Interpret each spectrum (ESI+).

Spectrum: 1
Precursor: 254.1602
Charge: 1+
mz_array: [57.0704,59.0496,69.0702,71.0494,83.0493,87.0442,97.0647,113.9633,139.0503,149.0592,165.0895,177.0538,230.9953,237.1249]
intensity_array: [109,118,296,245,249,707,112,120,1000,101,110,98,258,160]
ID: Ion C10H24NO6+, likely [M+NH4]+ of C10H20O6; structure open. This scan alone may not settle the call. Retention time: 0.6 min.
Fragment ions: 57.0704 C4H9+; 59.0496 C3H7O+; 69.0702 C5H9+; 71.0494 C4H7O+; 83.0493 C5H7O+; 87.0442 C4H7O2+; 97.0647 C6H9O+

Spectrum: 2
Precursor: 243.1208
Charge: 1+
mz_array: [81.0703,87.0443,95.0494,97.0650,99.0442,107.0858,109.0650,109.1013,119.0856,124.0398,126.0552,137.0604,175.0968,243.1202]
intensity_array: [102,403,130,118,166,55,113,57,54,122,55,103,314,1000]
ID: Small ions: 119.0856 C9H11+, 107.0858 C8H11+, 87.0443 C4H7O2+, 81.0703 C6H9+. No formula scored well. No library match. Retention time: 0.6 min.

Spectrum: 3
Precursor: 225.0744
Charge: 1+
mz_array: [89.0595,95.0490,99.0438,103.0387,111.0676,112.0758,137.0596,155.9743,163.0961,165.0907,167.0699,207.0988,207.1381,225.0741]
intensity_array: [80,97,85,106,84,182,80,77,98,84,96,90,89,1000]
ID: Ion C9H14NaO5+, likely [M+Na]+ of C9H14O5; structure open. This scan alone may not settle the call. Retention time: 0.6 min.
Fragment ions: 89.0595 C4H9O2+; 95.0490 C6H7O+; 99.0438 C5H7O2+; 103.0387 C4H7O3+; 137.0596 C8H9O2+ (CH5NaO3 lost); 167.0699 C9H11O3+ (H3NaO2 lost); 225.0741 C9H14NaO5+ (precursor)

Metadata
Sample origin: Homo sapiens
MS platform: Q Exactive
Sample metadata: extract: ethanol-water (9:1); method: C18 reverse phase, positive ESI, Q Exactive; time: day 14; material: arm skin swab
Repository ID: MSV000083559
